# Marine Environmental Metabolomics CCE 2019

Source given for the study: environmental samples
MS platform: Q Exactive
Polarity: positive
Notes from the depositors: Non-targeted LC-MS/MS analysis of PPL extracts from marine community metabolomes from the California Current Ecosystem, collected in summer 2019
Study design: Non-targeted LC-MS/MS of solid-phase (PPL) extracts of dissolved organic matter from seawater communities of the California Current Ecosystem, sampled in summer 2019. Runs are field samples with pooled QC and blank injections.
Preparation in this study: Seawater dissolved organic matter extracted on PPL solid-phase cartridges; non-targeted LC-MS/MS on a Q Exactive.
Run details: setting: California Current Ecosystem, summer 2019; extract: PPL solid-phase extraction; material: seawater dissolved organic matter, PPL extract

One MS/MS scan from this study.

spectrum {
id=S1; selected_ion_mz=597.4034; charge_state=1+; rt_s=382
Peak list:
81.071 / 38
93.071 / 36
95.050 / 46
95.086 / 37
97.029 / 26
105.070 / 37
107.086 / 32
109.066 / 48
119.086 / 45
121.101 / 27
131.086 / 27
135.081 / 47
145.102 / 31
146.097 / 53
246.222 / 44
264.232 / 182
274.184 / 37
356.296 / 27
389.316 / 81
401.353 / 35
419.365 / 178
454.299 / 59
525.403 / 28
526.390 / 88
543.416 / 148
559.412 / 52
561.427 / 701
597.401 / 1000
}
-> By mass alone: 146.097 C10H12N+, 135.081 C9H11O+, 119.086 C9H11+, 109.066 C7H9O+, 105.070 C8H9+, 95.086 C7H11+, 95.050 C6H7O+, 93.071 C7H9+, 81.071 C6H9+.
